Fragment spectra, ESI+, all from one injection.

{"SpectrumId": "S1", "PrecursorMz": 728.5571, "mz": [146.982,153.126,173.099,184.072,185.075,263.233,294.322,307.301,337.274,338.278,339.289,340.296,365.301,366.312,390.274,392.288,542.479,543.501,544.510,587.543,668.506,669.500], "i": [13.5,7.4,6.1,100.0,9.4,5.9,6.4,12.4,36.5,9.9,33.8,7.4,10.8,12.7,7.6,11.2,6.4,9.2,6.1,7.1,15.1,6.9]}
Peaks explained: 392.288 C20H43NO4P+, 339.289 C21H39O3+, 146.982 C4H4O4P+. Best ion formula, uncertain: C41H79NO7P+. Likely class: Glycerophospholipids. RT 663 s.

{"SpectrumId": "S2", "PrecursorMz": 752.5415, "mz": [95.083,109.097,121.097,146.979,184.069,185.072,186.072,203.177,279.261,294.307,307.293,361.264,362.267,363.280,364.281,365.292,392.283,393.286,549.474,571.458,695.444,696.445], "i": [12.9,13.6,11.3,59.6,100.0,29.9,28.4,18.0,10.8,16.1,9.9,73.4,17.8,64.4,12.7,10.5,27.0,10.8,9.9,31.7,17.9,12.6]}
Best ion formula, uncertain: C39H79NO10P+. This scan alone may not settle the call. RT 723 s.

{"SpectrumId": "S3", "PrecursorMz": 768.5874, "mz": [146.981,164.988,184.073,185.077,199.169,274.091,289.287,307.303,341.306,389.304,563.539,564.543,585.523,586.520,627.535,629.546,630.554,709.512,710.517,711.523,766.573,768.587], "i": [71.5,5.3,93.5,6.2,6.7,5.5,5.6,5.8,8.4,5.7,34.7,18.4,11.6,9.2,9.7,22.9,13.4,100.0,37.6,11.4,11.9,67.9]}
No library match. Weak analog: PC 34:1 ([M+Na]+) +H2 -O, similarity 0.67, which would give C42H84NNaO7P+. No formula scored well. Precursor loses C3H9N to 709.512. RT 673 s.

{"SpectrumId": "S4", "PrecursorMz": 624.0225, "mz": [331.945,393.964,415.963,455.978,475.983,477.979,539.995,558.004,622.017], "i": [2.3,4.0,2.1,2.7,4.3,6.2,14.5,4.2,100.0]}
Reads as inorganic or metal-containing ion. This scan alone may not settle the call. RT 759 s.

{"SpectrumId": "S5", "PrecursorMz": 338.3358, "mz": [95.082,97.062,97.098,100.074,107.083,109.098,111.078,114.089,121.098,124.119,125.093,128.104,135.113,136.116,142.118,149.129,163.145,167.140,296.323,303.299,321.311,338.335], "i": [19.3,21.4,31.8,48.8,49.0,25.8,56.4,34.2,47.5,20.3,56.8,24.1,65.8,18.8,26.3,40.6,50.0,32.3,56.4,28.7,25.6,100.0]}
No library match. No formula scored well. Precursor loses H2O + NH3 to 303.299, C2H2O to 296.323. RT 635 s.

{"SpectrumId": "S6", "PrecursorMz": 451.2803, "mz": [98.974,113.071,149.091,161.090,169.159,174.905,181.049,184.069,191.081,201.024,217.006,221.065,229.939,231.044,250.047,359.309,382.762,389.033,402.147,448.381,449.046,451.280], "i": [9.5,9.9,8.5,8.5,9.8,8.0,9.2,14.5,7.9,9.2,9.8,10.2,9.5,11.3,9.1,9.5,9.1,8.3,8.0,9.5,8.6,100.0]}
Best ion formula, uncertain: C22H44O7P+. This scan alone may not settle the call. RT 633 s.

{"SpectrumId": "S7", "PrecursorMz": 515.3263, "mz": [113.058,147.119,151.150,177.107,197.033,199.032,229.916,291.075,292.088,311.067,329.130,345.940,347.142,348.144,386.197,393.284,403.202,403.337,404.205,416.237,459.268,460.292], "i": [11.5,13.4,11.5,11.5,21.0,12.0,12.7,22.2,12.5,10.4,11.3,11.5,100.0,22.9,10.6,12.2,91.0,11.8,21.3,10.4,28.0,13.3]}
Best ion formula, uncertain: C31H48O4P+. This scan alone may not settle the call. RT 668 s.

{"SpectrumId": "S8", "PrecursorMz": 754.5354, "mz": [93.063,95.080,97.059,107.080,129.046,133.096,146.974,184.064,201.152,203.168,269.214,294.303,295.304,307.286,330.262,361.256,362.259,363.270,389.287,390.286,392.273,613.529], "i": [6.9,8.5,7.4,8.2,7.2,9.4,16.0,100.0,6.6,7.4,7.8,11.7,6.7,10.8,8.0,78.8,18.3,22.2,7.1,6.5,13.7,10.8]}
Peaks explained: 613.529 C37H74O4P+, 330.262 C18H36NO4+. Tentatively the lipid PA 39:5 (C42H73O8P, [M+NH4]+). RT 639 s.

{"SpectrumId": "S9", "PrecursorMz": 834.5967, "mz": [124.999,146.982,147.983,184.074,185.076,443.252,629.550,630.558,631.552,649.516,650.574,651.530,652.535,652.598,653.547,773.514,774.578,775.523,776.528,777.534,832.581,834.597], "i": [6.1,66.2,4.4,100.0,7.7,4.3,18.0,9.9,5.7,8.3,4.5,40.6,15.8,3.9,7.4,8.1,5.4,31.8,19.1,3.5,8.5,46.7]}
C48H85NO8P+; most likely C48H84NO8P as [M+H]+. No structure assigned. Likely class: Glycerophospholipids. This scan alone may not settle the call. RT 648 s.

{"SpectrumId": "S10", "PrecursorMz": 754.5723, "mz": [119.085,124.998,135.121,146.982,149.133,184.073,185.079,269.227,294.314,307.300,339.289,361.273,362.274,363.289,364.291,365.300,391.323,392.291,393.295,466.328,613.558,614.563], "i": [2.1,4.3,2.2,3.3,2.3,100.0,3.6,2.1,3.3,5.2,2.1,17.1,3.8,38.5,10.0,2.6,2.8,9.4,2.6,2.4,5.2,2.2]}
Best ion formula, uncertain: C43H81NO7P+. Likely class: Glycerophospholipids. RT 691 s.

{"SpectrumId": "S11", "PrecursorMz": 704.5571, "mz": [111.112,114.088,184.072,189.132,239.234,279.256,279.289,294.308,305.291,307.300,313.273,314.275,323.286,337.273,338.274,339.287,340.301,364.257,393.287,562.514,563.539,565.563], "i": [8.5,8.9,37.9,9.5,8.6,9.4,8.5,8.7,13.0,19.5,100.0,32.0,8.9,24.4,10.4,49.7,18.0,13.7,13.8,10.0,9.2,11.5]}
Best ion formula, uncertain: C39H79NO7P+. Likely class: Glycerophospholipids. RT 756 s.

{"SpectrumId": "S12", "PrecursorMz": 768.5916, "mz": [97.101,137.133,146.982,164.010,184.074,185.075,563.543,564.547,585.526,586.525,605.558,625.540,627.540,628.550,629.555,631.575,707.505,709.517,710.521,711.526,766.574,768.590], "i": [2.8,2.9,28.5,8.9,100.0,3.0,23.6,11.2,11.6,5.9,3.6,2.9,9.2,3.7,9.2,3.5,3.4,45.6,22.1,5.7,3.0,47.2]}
Tentatively the lipid PC O-36:4 (C44H82NO7P, [M+H]+). This scan alone may not settle the call. RT 703 s.

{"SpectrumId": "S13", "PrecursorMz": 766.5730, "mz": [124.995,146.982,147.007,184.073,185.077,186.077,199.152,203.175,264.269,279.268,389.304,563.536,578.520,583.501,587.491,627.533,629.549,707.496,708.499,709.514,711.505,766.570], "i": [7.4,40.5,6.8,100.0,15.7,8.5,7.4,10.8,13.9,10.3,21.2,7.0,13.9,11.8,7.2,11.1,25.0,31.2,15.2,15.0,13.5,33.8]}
Fragments: 707.496 C41H72O7P+, 629.549 C41H73O4+. Best ion formula, uncertain: C44H81NO7P+. Likely class: Glycerophospholipids. RT 649 s.

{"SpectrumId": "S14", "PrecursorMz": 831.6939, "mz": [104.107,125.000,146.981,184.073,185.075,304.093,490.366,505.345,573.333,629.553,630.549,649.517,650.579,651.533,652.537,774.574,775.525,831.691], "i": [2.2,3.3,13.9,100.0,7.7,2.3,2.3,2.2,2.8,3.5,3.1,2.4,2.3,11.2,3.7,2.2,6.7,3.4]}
C47H96N2O7P+; most likely C47H95N2O7P as [M+H]+. No structure assigned. RT 708 s.

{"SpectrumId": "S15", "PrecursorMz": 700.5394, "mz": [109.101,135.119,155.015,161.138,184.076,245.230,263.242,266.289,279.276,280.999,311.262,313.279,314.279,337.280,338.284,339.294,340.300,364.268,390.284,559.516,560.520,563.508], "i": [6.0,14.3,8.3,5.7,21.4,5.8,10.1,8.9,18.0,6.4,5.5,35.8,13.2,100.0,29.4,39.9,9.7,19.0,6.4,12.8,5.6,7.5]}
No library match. No formula scored well. Precursor loses C2H8NO4P to 559.516. By mass alone: 161.138 C6H17N4O+, 109.101 C8H13+. RT 740 s.

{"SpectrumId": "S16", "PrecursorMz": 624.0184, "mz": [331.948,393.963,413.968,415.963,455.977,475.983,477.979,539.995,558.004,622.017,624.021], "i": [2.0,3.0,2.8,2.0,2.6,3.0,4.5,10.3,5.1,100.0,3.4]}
Reads as inorganic or metal-containing ion. RT 684 s.

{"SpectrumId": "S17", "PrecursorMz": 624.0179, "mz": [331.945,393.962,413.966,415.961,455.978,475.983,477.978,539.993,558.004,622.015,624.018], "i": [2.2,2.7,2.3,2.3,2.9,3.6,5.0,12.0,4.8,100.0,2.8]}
Reads as inorganic or metal-containing ion. RT 725 s.

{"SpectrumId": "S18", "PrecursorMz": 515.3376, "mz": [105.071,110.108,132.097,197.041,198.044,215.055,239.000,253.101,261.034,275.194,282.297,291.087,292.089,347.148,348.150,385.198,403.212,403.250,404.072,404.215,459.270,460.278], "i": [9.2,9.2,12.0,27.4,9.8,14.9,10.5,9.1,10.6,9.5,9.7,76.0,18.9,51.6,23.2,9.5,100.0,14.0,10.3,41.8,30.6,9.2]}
Best ion formula, uncertain: C29H48NaO6+. This scan alone may not settle the call. RT 666 s.

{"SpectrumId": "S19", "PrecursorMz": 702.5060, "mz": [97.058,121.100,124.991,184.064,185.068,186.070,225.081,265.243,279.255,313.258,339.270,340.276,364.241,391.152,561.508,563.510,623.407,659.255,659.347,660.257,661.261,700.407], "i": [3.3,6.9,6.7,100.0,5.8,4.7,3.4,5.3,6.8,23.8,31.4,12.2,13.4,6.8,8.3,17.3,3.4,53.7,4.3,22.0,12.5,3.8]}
Fragment formulas: 391.152 C17H28O8P+, 121.100 C9H13+. Best ion formula, uncertain: C38H73NO8P+. RT 640 s.

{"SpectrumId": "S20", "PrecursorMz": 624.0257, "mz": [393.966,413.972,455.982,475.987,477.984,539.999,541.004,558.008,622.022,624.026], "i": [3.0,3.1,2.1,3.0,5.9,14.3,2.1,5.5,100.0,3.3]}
Reads as inorganic or metal-containing ion. This scan alone may not settle the call. RT 682 s.

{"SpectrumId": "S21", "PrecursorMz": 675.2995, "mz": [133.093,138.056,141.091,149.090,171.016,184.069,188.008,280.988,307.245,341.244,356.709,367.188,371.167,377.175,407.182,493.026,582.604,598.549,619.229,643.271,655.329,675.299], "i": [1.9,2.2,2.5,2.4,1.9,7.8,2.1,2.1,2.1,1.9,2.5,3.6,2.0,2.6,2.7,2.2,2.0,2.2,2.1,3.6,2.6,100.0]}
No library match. No formula scored well. Precursor loses CH4O to 643.271. By mass alone: 141.091 C8H13O2+. RT 626 s.

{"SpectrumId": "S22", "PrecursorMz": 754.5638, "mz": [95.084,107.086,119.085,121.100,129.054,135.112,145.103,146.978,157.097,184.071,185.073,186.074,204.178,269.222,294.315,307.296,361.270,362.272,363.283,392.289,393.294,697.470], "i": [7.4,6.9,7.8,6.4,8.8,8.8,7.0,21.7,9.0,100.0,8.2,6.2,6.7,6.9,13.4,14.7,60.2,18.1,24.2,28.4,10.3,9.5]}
Best ion formula, uncertain: C43H79NO7P+. What was isolated is the M+2 isotope of that ion. RT 643 s.

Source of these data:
Species: Homo sapiens
Instrument: maXis
Study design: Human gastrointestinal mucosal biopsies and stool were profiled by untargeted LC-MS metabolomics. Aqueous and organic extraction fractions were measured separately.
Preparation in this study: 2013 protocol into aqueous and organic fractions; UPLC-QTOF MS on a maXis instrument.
Method: organic extract, maXis
Material: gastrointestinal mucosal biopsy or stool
Project: Human dataset
